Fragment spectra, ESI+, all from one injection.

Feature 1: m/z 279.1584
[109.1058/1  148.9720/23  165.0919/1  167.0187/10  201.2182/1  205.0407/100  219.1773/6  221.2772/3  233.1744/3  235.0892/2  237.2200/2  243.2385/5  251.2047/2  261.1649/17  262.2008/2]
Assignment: The ion is C16H23O4+. A better scan would help confirm this. Much of the strong signal is not assigned to this ion. RT = 1323 s

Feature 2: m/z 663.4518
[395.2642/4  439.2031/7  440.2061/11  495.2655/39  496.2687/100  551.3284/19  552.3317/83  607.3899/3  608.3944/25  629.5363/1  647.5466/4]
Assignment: [M+H]+ of C42H63O4P, probably Tris(2,4-di-tert-butylphenyl)phosphate, CC(C)(C)c1ccc(OP(=O)(Oc2ccc(C(C)(C)C)cc2C(C)(C)C)Oc2ccc(C(C)(C)C)cc2C(C)(C)C)c(C(C)(C)C)c1. RT = 1266 s

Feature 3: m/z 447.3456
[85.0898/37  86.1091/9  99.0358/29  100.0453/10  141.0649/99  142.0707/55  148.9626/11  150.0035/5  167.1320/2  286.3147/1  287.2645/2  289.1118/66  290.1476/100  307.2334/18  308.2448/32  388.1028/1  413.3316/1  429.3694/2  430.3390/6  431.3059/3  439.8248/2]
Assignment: Ion formula probably C28H47O4+. A better scan would help confirm this. Much of the strong signal is not assigned to this ion. RT = 1249 s

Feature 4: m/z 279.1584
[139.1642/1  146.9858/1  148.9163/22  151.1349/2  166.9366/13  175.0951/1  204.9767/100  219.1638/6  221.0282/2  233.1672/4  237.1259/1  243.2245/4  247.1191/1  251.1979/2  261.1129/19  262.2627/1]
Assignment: The ion is C16H23O4+. A better scan would help confirm this. Much of the strong signal is not assigned to this ion. RT = 1289 s

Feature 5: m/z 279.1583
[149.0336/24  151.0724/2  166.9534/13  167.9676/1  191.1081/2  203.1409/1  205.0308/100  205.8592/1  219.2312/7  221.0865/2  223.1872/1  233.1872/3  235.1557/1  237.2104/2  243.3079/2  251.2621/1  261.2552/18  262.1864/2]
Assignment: The ion is C16H23O4+. A better scan would help confirm this. Much of the strong signal is not assigned to this ion. RT = 1304 s

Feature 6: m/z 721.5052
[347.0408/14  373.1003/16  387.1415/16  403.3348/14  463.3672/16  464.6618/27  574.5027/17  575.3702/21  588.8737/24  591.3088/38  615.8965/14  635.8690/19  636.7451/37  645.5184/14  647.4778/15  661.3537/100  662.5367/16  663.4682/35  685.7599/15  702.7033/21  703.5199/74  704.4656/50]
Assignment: Ion formula probably C38H73O12+. A better scan would help confirm this. RT = 1286 s

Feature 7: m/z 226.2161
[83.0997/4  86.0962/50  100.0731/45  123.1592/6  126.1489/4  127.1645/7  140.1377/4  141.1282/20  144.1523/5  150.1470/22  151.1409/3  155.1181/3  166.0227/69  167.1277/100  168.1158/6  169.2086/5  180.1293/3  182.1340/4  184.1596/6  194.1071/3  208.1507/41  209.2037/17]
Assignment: Ion formula probably C14H28NO+. Much of the strong signal is not assigned to this ion. RT = 1290 s

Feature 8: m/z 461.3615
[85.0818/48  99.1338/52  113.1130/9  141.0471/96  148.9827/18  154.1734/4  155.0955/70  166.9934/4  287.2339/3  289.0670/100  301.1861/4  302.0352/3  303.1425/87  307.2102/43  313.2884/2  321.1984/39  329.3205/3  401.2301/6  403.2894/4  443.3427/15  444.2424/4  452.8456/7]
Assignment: The ion is C29H49O4+. A better scan would help confirm this. Much of the strong signal is not assigned to this ion. RT = 1317 s

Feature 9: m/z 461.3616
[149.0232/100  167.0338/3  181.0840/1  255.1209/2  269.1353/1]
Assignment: C29H49O4+; most likely C29H48O4 as [M+H]+. No structure assigned. (p = 0.98). RT = 1335 s.
Structure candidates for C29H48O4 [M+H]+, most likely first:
- 1-O-decyl 2-O-undecyl benzene-1,2-dicarboxylate, CCCCCCCCCCCOC(=O)c1ccccc1C(=O)OCCCCCCCCCC (0.23)
- 2-henicosoxycarbonylbenzoic acid, CCCCCCCCCCCCCCCCCCCCCOC(=O)c1ccccc1C(=O)O (0.11)
- none of these (0.66)
Peak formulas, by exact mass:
- 149.0232: C8H5O3+

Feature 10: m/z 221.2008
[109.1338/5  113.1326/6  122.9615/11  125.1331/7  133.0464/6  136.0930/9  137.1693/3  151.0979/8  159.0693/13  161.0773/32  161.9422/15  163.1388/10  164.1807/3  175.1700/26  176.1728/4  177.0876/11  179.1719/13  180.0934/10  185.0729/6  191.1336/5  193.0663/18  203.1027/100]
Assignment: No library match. No confident formula. Fragments with one fitting formula: 125.1331 C9H17+, 113.1326 C8H17+. RT = 1335 s

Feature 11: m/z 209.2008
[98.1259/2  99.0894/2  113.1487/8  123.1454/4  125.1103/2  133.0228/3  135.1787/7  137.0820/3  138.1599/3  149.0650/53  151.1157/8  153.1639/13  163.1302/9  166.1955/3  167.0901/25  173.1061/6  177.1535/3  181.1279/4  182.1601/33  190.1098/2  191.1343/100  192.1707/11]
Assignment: Ion formula probably C13H25N2+. This spectrum alone may not be enough to confirm it. Much of the strong signal is not assigned to this ion. RT = 1309 s

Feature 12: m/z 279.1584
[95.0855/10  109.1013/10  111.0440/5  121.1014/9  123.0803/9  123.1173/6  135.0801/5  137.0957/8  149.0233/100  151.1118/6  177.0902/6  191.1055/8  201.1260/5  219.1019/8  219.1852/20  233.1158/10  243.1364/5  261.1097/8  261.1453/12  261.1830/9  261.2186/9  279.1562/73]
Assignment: C16H23O4+; most likely C16H22O4 as [M+H]+. No structure assigned. (p = 1.00). RT = 1322 s.
Structure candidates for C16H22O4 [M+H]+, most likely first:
- Dibutyl phthalate, CCCCOC(=O)c1ccccc1C(=O)OCCCC (0.30)
- Octyl hydrogen phthalate, CCCCCCCCOC(=O)c1ccccc1C(=O)O (0.06)
- MEHP, CCCCC(CC)COC(=O)c1ccccc1C(=O)O (0.04)
- Diisobutyl phthalate, CC(C)COC(=O)c1ccccc1C(=O)OCC(C)C (0.03)
- none of these (0.57)
Peak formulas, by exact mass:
- 95.0855: C7H11+
- 109.1013: C8H13+
- 111.0440: C6H7O2+
- 121.1014: C9H13+
- 123.0803: C8H11O+
- 123.1173: C9H15+
- 135.0801: C9H11O+
- 137.0957: C9H13O+
- 149.0233: C8H5O3+
- 151.1118: C10H15O+
- 177.0902: C11H13O2+
- 191.1055: C12H15O2+ (loss of C4H8O2)
- 201.1260: C14H17O+ (loss of C2H6O3)
- 219.1019: C13H15O3+ (loss of C3H8O)
- 233.1158: C14H17O3+ (loss of C2H6O)
- 243.1364: C16H19O2+ (loss of 2 H2O)
- 279.1562: C16H23O4+ (precursor)

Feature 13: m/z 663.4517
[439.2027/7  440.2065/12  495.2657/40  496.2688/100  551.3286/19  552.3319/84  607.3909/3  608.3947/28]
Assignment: [M+H]+ of C42H63O4P, probably Tris(2,4-di-tert-butylphenyl)phosphate, CC(C)(C)c1ccc(OP(=O)(Oc2ccc(C(C)(C)C)cc2C(C)(C)C)Oc2ccc(C(C)(C)C)cc2C(C)(C)C)c(C(C)(C)C)c1. (p = 0.82). RT = 1253 s.
Structure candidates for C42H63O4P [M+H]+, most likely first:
- Tris(2,4-di-tert-butylphenyl)phosphate, CC(C)(C)c1ccc(OP(=O)(Oc2ccc(C(C)(C)C)cc2C(C)(C)C)Oc2ccc(C(C)(C)C)cc2C(C)(C)C)c(C(C)(C)C)c1 (0.82)
- none of these (0.18)
Peak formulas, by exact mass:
- 439.2027: C26H32O4P+
- 495.2657: C30H40O4P+
- 551.3286: C34H48O4P+
- 552.3319: C34H49O4P+•
- 608.3947: C38H57O4P+•

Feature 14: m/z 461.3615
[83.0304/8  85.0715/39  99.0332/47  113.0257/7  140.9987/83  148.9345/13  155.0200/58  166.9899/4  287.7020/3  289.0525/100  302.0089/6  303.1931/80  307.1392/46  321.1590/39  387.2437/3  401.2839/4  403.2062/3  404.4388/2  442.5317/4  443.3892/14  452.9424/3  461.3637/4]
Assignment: Ion formula probably C29H49O4+. Much of the strong signal is not assigned to this ion. RT = 1308 s

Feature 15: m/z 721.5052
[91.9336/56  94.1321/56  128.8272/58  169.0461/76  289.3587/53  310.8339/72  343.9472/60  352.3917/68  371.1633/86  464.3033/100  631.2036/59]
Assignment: Ion formula probably C38H73O12+. A better scan would help confirm this. RT = 1285 s

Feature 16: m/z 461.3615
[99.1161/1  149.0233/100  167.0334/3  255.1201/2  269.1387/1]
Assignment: C29H49O4+; most likely C29H48O4 as [M+H]+. No structure assigned. (p = 0.98). RT = 1316 s.
Structure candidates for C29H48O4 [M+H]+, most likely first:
- 1-O-decyl 2-O-undecyl benzene-1,2-dicarboxylate, CCCCCCCCCCCOC(=O)c1ccccc1C(=O)OCCCCCCCCCC (0.23)
- 2-henicosoxycarbonylbenzoic acid, CCCCCCCCCCCCCCCCCCCCCOC(=O)c1ccccc1C(=O)O (0.11)
- none of these (0.66)
Peak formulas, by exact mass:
- 149.0233: C8H5O3+

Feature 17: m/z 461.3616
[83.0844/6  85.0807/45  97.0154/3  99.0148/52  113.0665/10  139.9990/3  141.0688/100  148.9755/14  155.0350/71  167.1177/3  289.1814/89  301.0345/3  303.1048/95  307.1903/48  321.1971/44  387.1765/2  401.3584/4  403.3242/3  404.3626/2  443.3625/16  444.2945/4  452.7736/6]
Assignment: C29H49O4+; most likely C29H48O4 as [M+H]+. No structure assigned. Likely class: Benzene and substituted derivatives. A better scan would help confirm this. (p = 0.91). RT = 1336 s.
Structure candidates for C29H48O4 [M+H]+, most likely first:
- 1-O-decyl 2-O-undecyl benzene-1,2-dicarboxylate, CCCCCCCCCCCOC(=O)c1ccccc1C(=O)OCCCCCCCCCC (0.21)
- 2-henicosoxycarbonylbenzoic acid, CCCCCCCCCCCCCCCCCCCCCOC(=O)c1ccccc1C(=O)O (0.10)
- none of these (0.69)
Peak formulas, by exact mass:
- 83.0844: C6H11+
- 141.0688: C11H9+
- 155.0350: C7H7O4+
- 289.1814: C18H25O3+
- 307.1903: C18H27O4+

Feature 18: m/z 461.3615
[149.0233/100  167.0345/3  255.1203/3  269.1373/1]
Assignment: C29H49O4+; most likely C29H48O4 as [M+H]+. No structure assigned. (p = 0.98). RT = 1307 s.
Structure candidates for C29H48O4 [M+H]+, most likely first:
- 1-O-decyl 2-O-undecyl benzene-1,2-dicarboxylate, CCCCCCCCCCCOC(=O)c1ccccc1C(=O)OCCCCCCCCCC (0.23)
- 2-henicosoxycarbonylbenzoic acid, CCCCCCCCCCCCCCCCCCCCCOC(=O)c1ccccc1C(=O)O (0.11)
- none of these (0.66)
Peak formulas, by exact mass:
- 149.0233: C8H5O3+

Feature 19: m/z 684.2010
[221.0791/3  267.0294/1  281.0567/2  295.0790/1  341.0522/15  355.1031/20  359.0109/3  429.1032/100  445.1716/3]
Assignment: Reads as siloxane background ion. A better scan would help confirm this. (p = 0.93). RT = 1291 s

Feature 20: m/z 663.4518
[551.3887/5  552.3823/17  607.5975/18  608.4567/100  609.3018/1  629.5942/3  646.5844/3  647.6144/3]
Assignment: The ion is C42H64O4P+. A better scan would help confirm this. Much of the strong signal is not assigned to this ion. RT = 1267 s

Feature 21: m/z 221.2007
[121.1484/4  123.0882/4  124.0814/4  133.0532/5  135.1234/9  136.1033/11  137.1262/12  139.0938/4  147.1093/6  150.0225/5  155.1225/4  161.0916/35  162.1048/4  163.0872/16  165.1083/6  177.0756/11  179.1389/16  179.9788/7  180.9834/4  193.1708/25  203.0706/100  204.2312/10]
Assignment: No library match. No confident formula. Mass differences fit C2H4 to 193.1708. RT = 1255 s

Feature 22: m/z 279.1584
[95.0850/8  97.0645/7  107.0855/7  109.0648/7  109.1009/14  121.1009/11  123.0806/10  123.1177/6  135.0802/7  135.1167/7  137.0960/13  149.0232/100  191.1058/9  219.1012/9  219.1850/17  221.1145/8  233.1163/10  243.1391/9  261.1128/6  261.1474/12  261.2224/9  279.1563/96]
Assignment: C16H23O4+; most likely C16H22O4 as [M+H]+. No structure assigned. (p = 1.00). RT = 1288 s.
Structure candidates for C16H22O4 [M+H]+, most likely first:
- Dibutyl phthalate, CCCCOC(=O)c1ccccc1C(=O)OCCCC (0.16)
- Diisobutyl phthalate, CC(C)COC(=O)c1ccccc1C(=O)OCC(C)C (0.03)
- Octyl hydrogen phthalate, CCCCCCCCOC(=O)c1ccccc1C(=O)O (0.03)
- none of these (0.78)
Peak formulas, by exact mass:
- 95.0850: C7H11+
- 97.0645: C6H9O+
- 107.0855: C8H11+
- 109.0648: C7H9O+
- 109.1009: C8H13+
- 121.1009: C9H13+
- 123.0806: C8H11O+
- 123.1177: C9H15+
- 135.0802: C9H11O+
- 135.1167: C10H15+
- 137.0960: C9H13O+
- 149.0232: C8H5O3+
- 191.1058: C12H15O2+ (loss of C4H8O2)
- 219.1012: C13H15O3+ (loss of C3H8O)
- 233.1163: C14H17O3+ (loss of C2H6O)
- 243.1391: C16H19O2+ (loss of 2 H2O)
- 261.1474: C16H21O3+ (loss of H2O)
- 279.1563: C16H23O4+ (precursor)

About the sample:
Mass spectrometer: LTQ Velos ETD
Run type: blank
Method: LC-MS/MS lipidomics, positive mode
Study: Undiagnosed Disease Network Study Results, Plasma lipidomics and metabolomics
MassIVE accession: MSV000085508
